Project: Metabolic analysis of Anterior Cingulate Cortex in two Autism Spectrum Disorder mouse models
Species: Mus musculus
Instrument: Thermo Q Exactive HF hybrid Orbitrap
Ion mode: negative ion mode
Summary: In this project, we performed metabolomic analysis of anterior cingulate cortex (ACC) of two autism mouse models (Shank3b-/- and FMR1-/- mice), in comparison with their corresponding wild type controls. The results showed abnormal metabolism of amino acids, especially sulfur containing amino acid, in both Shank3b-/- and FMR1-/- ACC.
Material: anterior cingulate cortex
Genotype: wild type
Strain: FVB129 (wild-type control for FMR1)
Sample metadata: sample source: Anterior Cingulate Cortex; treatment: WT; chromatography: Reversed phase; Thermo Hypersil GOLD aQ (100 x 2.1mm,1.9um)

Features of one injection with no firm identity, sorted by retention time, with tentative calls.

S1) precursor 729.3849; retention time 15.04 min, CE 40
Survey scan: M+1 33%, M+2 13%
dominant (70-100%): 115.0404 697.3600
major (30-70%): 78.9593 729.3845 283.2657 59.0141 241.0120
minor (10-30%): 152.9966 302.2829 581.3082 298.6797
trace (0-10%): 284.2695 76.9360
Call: Unknown.

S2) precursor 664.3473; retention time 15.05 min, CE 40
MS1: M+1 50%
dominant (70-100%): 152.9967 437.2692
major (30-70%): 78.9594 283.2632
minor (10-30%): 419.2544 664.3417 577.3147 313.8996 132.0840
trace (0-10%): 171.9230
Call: A weak lead: PS 25:2;O2, C31H56NO12P, [M-H]-.
Peak assignments: 664.3417 C31H55NO12P- precursor; 577.3147 C28H50O10P- (loss of C3H5NO2); 437.2692 C21H42O7P-; 152.9967 C3H6O5P-; 78.9594 O3P-

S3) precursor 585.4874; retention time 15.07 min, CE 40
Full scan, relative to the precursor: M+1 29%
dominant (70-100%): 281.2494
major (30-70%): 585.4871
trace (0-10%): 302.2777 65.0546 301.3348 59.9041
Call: Tentatively FAHFA 36:1, CCCCCCCCC=CCCCCCCCC(=O)OC(CCCCCCCCC)CCCCCCCC(=O)O or a related isomer (C36H68O4, [M+Na-2H]-). This ion alone may not settle the call.
Peak assignments: 585.4871 C36H66NaO4- precursor; 281.2494 C18H33O2-

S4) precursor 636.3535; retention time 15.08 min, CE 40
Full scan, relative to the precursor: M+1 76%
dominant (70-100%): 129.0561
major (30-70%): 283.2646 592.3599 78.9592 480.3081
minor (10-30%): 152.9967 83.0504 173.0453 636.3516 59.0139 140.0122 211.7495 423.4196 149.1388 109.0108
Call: Unassigned.

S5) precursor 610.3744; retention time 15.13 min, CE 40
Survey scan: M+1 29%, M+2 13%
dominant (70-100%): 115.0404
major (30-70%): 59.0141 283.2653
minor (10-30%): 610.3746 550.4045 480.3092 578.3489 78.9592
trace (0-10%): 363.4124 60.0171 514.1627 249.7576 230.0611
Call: Ion formula probably C29H57NO10P-. This ion alone may not settle the call.
Peak assignments: 610.3746 C29H57NO10P- precursor; 578.3489 C28H53NO9P- (loss of CH4O); 480.3092 C27H44O7-•; 283.2653 C18H35O2-; 115.0404 C5H7O3-; 78.9592 O3P-; 59.0141 C2H3O2-

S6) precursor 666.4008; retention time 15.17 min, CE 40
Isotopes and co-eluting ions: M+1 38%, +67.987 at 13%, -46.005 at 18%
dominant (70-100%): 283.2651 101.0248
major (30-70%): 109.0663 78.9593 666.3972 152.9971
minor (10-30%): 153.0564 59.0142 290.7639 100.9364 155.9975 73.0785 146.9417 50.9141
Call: Ion formula probably C32H61NO11P-. This ion alone may not settle the call.
Peak assignments: 666.3972 C32H61NO11P- precursor; 283.2651 C18H35O2-; 153.0564 C8H9O3-; 152.9971 C3H6O5P-; 109.0663 C7H9O-; 101.0248 C4H5O3-; 78.9593 O3P-; 59.0142 C2H3O2-

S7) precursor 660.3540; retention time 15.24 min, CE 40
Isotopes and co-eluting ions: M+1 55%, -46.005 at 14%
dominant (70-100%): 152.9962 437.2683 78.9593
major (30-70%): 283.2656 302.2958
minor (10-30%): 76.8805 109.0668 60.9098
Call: Ion formula probably C32H55NO11P-.
Peak assignments: 437.2683 C21H42O7P-; 283.2656 C18H35O2-; 152.9962 C3H6O5P-; 109.0668 C7H9O-; 78.9593 O3P-

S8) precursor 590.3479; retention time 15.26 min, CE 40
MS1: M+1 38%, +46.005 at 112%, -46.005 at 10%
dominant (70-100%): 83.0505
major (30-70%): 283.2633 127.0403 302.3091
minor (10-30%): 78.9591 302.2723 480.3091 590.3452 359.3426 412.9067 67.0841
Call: No annotation.
